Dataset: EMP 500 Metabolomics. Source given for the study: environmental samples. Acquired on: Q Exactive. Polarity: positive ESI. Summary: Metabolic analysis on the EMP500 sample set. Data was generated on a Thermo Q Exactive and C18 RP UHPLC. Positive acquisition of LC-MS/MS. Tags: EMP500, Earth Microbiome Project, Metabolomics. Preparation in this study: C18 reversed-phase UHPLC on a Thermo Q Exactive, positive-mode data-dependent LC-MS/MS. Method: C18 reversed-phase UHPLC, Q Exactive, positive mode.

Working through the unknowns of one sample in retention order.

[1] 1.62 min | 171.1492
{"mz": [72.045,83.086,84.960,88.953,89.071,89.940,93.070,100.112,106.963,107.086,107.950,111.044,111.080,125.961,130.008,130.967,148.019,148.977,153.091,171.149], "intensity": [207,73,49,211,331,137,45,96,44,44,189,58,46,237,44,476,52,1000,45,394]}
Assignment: Ion formula probably C9H19N2O+. Much of the strong signal is not assigned to this ion.

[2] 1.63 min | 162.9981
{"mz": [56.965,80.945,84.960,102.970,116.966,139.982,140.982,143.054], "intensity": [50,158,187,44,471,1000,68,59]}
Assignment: Reads as inorganic or metal-containing ion. This scan alone may not settle the call.

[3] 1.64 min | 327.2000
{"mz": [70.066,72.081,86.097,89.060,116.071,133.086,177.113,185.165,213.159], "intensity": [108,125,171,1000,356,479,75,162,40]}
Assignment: By mass alone: 116.071 C5H10NO2+, 89.060 C4H9O2+, 86.097 C5H12N+, 72.081 C4H10N+, 70.066 C4H8N+. Commonly read as 89.060 (polyethylene glycol unit), 86.097 (leucine or isoleucine immonium), though other structures fit.

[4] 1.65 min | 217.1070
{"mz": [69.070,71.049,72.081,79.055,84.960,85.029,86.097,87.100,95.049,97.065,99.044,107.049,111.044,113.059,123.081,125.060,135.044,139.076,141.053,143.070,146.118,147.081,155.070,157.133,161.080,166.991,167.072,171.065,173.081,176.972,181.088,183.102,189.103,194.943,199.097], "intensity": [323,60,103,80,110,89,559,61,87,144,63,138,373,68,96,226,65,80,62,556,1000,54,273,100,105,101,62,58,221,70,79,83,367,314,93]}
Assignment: By mass alone: 125.060 C7H9O2+, 123.081 C8H11O+, 111.044 C6H7O2+, 97.065 C6H9O+, 86.097 C5H12N+, 85.029 C4H5O2+, 79.055 C6H7+, 72.081 C4H10N+, 71.049 C4H7O+, 69.070 C5H9+. Commonly read as 86.097 (leucine or isoleucine immonium), though other structures fit.

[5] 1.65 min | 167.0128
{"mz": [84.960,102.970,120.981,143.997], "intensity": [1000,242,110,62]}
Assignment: Reads as inorganic or metal-containing ion.

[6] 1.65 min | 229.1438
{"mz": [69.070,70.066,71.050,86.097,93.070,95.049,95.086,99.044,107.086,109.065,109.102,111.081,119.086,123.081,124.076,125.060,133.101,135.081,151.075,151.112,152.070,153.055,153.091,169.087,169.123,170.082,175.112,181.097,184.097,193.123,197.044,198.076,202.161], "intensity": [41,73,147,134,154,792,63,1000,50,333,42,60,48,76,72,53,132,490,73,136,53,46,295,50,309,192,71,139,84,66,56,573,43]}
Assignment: Mass differences fit C2H4O2 to 169.123. By mass alone: 170.082 C8H12NO3+, 169.087 C9H13O3+, 151.112 C10H15O+, 123.081 C8H11O+, 109.065 C7H9O+, 107.086 C8H11+, 95.086 C7H11+, 95.049 C6H7O+, 93.070 C7H9+, 86.097 C5H12N+, 71.050 C4H7O+, 70.066 C4H8N+.

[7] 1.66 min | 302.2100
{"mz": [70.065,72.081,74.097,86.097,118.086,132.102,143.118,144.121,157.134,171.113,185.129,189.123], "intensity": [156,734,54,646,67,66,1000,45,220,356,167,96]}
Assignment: By mass alone: 132.102 C6H14NO2+, 118.086 C5H12NO2+, 86.097 C5H12N+, 74.097 C4H12N+, 72.081 C4H10N+, 70.065 C4H8N+. Commonly read as 86.097 (leucine or isoleucine immonium), 70.065 (proline immonium), though other structures fit.

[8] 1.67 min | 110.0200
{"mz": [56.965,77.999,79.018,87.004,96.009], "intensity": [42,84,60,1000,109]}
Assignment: Reads as magnesium adduct ion (MgC2H4N3O+). This scan alone may not settle the call.
